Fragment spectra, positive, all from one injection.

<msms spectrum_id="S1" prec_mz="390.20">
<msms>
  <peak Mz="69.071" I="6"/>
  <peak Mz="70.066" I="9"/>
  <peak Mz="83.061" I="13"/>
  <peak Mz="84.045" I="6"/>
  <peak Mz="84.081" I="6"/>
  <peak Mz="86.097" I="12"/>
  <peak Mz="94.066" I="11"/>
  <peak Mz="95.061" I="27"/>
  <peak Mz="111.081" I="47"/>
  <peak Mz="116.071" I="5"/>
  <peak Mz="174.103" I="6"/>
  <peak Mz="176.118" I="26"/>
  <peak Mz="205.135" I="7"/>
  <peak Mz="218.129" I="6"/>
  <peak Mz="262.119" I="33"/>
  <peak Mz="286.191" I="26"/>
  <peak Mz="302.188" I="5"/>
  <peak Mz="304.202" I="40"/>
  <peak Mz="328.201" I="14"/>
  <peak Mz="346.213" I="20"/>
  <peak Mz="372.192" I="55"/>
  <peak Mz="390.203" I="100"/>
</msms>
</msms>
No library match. Formula: undetermined. Fragments with one fitting formula: 174.103 C10H12N3+, 116.071 C5H10NO2+, 111.081 C7H11O+, 95.061 C5H7N2+, 94.066 C6H8N+, 86.097 C5H12N+, 84.081 C5H10N+. RT = 1.8 min

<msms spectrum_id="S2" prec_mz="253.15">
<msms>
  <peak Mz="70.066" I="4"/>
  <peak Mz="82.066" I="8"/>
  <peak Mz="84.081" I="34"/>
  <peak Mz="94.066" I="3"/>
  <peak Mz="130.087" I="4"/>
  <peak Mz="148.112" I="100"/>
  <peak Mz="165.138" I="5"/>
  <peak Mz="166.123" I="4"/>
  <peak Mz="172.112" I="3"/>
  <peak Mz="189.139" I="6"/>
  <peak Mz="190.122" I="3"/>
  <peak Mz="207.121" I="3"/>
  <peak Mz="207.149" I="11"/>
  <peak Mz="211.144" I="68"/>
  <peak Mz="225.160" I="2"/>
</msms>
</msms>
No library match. Formula: undetermined. Fragments with one fitting formula: 148.112 C10H14N+, 84.081 C5H10N+, 82.066 C5H8N+. RT = 1.8 min

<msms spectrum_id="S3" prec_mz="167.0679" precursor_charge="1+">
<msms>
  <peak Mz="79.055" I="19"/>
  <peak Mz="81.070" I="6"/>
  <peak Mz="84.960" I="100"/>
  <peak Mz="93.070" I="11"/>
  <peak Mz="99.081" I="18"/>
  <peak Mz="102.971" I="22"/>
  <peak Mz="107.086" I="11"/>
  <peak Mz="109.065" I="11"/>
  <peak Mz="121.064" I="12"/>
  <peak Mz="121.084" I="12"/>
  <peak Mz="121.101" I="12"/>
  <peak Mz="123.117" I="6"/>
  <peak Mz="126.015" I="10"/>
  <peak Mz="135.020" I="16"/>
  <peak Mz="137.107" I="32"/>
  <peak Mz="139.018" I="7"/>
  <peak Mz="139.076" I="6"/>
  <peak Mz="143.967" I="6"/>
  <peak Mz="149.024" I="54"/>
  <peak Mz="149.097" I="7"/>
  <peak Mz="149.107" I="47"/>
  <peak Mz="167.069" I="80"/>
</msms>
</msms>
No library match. Formula: undetermined. Fragments with one fitting formula: 99.081 C6H11O+, 81.070 C6H9+. RT = 1.8 min

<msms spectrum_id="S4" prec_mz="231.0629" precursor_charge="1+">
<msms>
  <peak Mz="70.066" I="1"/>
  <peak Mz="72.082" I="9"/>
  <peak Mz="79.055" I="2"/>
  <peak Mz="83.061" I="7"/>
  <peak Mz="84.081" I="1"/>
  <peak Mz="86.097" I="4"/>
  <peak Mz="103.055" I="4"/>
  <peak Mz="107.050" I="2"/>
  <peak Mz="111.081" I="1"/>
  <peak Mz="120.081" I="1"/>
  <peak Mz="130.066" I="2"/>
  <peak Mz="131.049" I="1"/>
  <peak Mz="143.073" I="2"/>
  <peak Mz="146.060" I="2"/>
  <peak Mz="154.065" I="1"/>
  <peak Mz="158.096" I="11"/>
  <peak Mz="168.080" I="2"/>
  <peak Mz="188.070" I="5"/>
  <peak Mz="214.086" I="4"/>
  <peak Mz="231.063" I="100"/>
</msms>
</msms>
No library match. Formula: undetermined. Fragments with one fitting formula: 131.049 C9H7O+, 107.050 C7H7O+, 103.055 C8H7+, 79.055 C6H7+, 70.066 C4H8N+. RT = 1.8 min

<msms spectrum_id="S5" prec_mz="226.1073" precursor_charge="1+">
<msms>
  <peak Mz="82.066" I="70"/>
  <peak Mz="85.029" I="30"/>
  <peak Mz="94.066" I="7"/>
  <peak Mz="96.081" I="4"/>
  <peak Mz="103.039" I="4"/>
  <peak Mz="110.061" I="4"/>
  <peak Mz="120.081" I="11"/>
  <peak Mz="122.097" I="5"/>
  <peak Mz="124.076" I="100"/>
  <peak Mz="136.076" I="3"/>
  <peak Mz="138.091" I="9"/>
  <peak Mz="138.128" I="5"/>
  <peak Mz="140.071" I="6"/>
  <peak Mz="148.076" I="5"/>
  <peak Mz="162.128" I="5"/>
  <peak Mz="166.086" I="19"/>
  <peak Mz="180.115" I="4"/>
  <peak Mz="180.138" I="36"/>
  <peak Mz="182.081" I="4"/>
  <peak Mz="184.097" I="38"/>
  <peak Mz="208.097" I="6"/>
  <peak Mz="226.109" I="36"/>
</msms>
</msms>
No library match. Formula: undetermined. Fragments with one fitting formula: 148.076 C9H10NO+, 140.071 C7H10NO2+, 138.128 C9H16N+, 138.091 C8H12NO+, 124.076 C7H10NO+, 120.081 C8H10N+, 94.066 C6H8N+, 85.029 C4H5O2+. RT = 1.9 min

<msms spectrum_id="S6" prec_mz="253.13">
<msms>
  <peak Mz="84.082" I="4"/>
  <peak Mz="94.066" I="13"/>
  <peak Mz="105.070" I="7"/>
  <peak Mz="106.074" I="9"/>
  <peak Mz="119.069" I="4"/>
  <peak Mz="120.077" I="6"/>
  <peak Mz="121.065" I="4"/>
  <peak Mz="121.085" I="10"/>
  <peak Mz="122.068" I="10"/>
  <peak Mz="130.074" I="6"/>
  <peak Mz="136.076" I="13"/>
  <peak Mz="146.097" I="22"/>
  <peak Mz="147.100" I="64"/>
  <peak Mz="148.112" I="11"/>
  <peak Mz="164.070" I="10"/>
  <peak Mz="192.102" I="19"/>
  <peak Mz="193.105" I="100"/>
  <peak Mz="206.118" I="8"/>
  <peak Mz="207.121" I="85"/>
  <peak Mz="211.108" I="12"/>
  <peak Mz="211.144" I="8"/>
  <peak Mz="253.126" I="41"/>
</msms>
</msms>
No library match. Formula: undetermined. Fragments with one fitting formula: 148.112 C10H14N+, 146.097 C10H12N+, 136.076 C8H10NO+, 105.070 C8H9+, 94.066 C6H8N+. RT = 1.9 min

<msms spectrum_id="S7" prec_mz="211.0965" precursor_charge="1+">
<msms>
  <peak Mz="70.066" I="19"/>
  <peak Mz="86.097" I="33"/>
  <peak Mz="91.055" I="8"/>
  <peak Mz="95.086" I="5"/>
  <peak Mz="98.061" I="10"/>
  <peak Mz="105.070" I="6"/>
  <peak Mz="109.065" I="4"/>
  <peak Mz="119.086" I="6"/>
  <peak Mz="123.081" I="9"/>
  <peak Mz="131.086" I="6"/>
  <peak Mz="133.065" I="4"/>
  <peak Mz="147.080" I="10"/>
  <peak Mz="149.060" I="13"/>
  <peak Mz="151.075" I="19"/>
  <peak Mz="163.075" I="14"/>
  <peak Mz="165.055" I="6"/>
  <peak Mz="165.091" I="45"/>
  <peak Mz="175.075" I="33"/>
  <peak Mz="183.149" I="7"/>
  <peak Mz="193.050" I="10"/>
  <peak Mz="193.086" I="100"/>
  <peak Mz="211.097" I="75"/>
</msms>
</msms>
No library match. Formula: undetermined. Fragments with one fitting formula: 147.080 C10H11O+, 131.086 C10H11+, 123.081 C8H11O+, 119.086 C9H11+, 105.070 C8H9+, 91.055 C7H7+. RT = 1.9 min

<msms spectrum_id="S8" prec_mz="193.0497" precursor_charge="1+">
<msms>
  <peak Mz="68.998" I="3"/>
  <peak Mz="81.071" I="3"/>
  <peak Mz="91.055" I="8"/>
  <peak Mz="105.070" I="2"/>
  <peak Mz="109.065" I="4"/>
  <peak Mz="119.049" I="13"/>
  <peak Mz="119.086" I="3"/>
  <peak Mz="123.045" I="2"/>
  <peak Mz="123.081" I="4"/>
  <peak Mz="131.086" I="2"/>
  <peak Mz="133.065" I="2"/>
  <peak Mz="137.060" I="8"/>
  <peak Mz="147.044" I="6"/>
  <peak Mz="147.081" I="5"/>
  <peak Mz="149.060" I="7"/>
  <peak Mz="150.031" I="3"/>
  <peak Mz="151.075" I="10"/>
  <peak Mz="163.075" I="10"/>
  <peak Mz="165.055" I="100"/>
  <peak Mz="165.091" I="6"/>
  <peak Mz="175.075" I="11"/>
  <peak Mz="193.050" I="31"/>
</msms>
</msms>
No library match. Formula: undetermined. Fragments with one fitting formula: 91.055 C7H7+. RT = 1.9 min

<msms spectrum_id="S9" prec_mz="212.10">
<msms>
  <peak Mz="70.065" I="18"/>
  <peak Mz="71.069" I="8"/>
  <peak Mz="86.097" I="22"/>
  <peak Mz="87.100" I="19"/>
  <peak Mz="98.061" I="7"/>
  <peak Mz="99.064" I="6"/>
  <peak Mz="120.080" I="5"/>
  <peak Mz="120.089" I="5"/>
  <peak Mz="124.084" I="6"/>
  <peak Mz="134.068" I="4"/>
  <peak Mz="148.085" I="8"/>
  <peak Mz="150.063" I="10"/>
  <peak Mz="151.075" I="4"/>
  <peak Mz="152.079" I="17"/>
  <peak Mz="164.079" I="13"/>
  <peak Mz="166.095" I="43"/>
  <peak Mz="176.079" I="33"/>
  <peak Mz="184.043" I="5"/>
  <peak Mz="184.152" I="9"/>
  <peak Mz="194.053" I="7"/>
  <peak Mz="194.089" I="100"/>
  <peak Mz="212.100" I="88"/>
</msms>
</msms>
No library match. Formula: undetermined. Fragments with one fitting formula: 98.061 C5H8NO+, 86.097 C5H12N+, 70.065 C4H8N+. RT = 2.0 min

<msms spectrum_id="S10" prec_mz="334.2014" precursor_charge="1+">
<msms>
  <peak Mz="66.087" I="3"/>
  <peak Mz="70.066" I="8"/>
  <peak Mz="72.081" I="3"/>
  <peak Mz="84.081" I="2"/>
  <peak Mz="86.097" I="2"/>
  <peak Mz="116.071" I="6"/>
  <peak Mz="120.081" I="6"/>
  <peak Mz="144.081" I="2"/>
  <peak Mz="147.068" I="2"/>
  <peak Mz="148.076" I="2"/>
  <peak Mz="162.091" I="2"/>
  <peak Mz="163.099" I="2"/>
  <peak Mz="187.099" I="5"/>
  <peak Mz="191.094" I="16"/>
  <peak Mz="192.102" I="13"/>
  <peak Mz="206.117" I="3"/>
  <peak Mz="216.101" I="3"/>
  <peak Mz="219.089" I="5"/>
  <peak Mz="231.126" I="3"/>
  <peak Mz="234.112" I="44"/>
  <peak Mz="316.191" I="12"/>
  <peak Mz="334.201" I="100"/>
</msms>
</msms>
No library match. Formula: undetermined. Fragments with one fitting formula: 144.081 C10H10N+, 120.081 C8H10N+, 116.071 C5H10NO2+, 72.081 C4H10N+. RT = 2.0 min

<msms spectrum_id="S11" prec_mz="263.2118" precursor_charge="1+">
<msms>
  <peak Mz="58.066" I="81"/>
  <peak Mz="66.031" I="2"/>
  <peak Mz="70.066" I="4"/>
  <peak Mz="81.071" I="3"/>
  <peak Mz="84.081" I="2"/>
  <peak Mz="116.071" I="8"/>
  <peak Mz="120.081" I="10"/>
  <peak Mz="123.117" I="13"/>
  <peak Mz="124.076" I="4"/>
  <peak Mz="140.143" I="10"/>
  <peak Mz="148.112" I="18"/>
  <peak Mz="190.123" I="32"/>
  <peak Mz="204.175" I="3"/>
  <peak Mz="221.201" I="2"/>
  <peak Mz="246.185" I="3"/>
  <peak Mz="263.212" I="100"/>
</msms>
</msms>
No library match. Formula: undetermined. Fragments with one fitting formula: 148.112 C10H14N+, 140.143 C9H18N+, 124.076 C7H10NO+, 123.117 C9H15+, 120.081 C8H10N+. RT = 2.0 min

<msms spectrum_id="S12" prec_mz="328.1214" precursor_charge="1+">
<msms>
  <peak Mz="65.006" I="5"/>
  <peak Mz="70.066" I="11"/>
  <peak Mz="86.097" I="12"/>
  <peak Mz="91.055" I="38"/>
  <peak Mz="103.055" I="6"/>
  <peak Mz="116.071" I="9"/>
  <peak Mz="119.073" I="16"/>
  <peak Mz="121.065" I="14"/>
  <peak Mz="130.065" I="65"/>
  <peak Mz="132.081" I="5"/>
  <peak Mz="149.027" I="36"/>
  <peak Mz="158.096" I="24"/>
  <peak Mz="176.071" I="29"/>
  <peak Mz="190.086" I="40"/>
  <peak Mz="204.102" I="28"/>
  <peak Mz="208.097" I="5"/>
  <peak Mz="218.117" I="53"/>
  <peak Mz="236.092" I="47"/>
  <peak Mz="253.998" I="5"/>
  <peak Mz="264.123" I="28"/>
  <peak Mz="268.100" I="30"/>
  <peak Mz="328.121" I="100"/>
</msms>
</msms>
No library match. Formula: undetermined. Fragments with one fitting formula: 158.096 C11H12N+, 132.081 C9H10N+, 130.065 C9H8N+, 121.065 C8H9O+, 116.071 C5H10NO2+, 103.055 C8H7+, 91.055 C7H7+, 86.097 C5H12N+. RT = 2.0 min

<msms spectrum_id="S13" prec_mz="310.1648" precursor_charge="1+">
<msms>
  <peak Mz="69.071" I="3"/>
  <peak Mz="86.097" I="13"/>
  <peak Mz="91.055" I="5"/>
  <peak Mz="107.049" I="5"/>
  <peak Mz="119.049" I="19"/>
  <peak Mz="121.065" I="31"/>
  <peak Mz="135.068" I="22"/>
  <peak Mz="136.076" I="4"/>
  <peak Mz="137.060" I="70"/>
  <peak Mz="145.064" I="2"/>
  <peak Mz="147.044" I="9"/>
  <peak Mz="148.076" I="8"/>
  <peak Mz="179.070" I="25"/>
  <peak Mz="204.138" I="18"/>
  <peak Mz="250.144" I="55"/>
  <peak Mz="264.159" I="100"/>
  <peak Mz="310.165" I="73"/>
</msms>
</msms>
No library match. Formula: undetermined. Fragments with one fitting formula: 148.076 C9H10NO+, 121.065 C8H9O+, 107.049 C7H7O+, 86.097 C5H12N+. RT = 2.1 min

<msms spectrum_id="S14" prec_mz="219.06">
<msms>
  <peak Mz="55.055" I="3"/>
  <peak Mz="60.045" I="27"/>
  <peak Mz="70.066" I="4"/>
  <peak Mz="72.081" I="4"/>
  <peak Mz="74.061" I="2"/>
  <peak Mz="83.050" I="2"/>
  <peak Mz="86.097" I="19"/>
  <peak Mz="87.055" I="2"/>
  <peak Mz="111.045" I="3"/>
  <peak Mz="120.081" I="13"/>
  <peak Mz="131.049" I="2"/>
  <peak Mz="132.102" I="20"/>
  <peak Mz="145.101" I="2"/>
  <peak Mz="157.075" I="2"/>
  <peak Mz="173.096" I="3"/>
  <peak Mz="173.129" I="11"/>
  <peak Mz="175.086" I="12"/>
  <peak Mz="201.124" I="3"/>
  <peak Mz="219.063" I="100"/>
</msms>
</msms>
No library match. Formula: undetermined. Fragments with one fitting formula: 120.081 C8H10N+, 87.055 C3H7N2O+, 74.061 C3H8NO+. RT = 2.1 min

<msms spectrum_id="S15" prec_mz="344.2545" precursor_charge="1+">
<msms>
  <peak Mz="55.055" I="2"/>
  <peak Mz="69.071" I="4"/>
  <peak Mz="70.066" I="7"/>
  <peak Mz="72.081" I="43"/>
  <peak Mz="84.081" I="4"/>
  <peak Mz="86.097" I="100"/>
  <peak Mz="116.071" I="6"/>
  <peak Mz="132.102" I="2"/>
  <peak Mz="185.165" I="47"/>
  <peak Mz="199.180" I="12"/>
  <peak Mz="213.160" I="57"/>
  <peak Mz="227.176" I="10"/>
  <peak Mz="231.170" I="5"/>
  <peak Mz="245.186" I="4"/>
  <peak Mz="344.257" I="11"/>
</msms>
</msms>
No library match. Formula: undetermined. Fragments with one fitting formula: 116.071 C5H10NO2+, 86.097 C5H12N+. RT = 2.3 min

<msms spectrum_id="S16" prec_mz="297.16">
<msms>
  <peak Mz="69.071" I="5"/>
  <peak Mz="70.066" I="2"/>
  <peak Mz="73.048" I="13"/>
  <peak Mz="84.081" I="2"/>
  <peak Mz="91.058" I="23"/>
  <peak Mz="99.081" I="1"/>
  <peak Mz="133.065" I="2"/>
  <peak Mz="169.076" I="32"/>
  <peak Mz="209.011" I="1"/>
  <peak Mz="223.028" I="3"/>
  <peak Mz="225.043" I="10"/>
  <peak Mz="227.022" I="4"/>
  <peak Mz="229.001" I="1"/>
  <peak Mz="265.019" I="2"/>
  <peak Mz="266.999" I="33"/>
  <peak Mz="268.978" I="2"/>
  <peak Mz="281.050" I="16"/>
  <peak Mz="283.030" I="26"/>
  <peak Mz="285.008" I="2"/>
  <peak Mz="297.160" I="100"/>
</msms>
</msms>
Reads as calcium adduct ion (CaC12H25N4O2+). RT = 2.3 min

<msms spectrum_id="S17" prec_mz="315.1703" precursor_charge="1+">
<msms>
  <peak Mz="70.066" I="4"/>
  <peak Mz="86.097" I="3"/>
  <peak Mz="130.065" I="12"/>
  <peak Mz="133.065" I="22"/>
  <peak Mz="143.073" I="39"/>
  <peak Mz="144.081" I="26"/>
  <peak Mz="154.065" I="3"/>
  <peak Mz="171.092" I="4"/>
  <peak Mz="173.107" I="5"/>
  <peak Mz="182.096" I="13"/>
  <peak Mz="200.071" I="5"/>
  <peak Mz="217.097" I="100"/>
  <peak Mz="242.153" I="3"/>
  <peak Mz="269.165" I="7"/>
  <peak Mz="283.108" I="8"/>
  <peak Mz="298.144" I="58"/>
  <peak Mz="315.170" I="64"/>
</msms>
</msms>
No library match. Formula: undetermined. Fragments with one fitting formula: 144.081 C10H10N+, 130.065 C9H8N+. RT = 2.3 min

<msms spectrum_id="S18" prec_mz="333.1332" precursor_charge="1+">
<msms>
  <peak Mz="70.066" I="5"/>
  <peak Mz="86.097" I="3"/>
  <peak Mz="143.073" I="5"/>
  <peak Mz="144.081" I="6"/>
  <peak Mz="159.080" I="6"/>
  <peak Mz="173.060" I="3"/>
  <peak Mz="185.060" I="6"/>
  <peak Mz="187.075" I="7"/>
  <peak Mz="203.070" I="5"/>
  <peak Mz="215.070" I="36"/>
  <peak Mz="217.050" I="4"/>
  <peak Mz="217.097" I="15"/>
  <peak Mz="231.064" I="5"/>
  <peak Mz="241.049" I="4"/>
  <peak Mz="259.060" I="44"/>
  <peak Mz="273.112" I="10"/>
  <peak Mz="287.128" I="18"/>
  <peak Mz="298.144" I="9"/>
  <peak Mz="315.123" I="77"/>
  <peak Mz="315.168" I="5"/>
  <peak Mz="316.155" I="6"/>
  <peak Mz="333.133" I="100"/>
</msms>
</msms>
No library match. Formula: undetermined. RT = 2.3 min

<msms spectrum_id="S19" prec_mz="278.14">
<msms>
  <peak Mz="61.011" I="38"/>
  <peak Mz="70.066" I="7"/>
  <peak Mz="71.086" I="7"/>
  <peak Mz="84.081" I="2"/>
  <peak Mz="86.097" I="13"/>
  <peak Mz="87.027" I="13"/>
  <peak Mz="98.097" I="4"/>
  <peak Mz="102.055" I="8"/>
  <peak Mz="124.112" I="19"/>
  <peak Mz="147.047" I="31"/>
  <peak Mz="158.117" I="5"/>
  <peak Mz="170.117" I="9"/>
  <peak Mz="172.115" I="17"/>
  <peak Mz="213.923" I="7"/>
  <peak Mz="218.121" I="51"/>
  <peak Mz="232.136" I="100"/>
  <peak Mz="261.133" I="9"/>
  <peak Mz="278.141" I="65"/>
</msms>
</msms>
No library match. Formula: undetermined. Fragments with one fitting formula: 124.112 C8H14N+, 102.055 C4H8NO2+, 86.097 C5H12N+, 71.086 C5H11+, 70.066 C4H8N+. RT = 2.3 min

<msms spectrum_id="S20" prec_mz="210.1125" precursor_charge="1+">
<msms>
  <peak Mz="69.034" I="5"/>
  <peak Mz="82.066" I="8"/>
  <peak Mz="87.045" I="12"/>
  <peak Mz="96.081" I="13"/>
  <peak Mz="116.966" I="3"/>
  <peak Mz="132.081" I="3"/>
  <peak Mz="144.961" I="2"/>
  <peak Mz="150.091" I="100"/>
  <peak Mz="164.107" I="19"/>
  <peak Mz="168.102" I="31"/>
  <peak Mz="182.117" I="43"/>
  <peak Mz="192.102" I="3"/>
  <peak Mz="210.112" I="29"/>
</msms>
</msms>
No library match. Formula: undetermined. Fragments with one fitting formula: 150.091 C9H12NO+, 96.081 C6H10N+, 87.045 C4H7O2+, 82.066 C5H8N+. RT = 2.3 min

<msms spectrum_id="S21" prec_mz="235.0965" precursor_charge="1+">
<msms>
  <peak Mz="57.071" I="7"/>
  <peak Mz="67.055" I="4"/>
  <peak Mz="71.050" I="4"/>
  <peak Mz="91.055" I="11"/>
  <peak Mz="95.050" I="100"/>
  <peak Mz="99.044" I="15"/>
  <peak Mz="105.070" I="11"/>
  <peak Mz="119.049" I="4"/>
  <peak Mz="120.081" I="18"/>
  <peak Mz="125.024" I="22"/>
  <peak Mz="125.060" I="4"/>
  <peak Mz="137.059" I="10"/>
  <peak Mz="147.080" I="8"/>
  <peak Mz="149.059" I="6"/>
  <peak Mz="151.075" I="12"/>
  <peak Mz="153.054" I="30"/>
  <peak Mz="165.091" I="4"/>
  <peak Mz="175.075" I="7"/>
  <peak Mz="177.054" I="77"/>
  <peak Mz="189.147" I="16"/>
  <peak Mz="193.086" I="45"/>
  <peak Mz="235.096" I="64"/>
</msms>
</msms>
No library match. Formula: undetermined. Fragments with one fitting formula: 125.024 C6H5O3+, 105.070 C8H9+, 99.044 C5H7O2+, 95.050 C6H7O+, 91.055 C7H7+. RT = 2.3 min

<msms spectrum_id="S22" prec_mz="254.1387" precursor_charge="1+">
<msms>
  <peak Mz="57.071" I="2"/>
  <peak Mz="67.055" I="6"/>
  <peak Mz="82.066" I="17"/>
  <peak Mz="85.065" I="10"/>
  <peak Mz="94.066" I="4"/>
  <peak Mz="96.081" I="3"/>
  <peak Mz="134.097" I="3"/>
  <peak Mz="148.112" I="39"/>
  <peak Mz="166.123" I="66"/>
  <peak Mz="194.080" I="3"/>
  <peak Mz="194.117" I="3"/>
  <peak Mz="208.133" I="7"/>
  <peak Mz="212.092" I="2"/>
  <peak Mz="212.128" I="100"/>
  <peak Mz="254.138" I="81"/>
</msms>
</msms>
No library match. Formula: undetermined. Fragments with one fitting formula: 166.123 C10H16NO+, 148.112 C10H14N+, 85.065 C5H9O+, 82.066 C5H8N+. RT = 2.4 min

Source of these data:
Species: Nigrospora oryzae
Mass spectrometer: Q Exactive Plus
Preparation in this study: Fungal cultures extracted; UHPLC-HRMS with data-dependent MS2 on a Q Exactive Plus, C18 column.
Method: UHPLC-HRMS ddMS2 C18 Q Exactive Plus
Dataset: environmental fungi dataset 01
Accession: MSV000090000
